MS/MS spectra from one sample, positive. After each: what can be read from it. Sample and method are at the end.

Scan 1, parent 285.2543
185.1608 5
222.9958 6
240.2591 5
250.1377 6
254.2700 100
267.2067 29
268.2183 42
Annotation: The ion is C16H33N2O2+. A better scan would help confirm this. Much of the strong signal is not assigned to this ion. Eluted at 3.0 min.

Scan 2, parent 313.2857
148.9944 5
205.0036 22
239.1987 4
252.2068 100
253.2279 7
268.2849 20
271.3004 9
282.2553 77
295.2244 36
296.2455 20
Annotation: The ion is C18H37N2O2+. A better scan would help confirm this. Eluted at 3.3 min.

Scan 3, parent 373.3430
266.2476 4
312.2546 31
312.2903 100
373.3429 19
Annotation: Tentative composition C21H45N2O3+. Confidence 0.68. Eluted at 3.8 min.
Peak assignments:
312.2903 = C19H38NO2+
373.3429 = C21H45N2O3+ (precursor)

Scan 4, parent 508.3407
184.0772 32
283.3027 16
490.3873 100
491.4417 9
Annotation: Tentative composition C25H51NO7P+. Much of the strong signal is not assigned to this ion. Eluted at 7.3 min.

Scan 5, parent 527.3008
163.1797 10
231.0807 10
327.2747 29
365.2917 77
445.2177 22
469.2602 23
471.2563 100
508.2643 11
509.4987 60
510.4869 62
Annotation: Tentative composition C31H43O7+. A better scan would help confirm this. Eluted at 8.3 min.

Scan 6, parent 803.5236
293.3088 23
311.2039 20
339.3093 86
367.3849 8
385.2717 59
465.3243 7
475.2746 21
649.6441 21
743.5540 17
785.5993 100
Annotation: Tentative composition C46H76O9P+. Much of the strong signal is not assigned to this ion. Eluted at 14.3 min.

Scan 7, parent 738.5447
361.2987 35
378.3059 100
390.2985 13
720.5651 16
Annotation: The ion is C42H77NO7P+. Likely class: Glycerophospholipids. A better scan would help confirm this. Confidence 0.98. Eluted at 20.9 min.
Peak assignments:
361.2987 = C23H39NO2+•

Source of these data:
Sample origin: Homo sapiens
Instrument: LTQ Orbitrap Velos
Study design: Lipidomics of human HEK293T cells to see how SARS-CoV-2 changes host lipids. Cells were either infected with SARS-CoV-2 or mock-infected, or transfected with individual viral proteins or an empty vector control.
Sample metadata: time: 48 h; material: cells; strain: HEK293T; treatment: viral protein NSP2 plasmid
Dataset: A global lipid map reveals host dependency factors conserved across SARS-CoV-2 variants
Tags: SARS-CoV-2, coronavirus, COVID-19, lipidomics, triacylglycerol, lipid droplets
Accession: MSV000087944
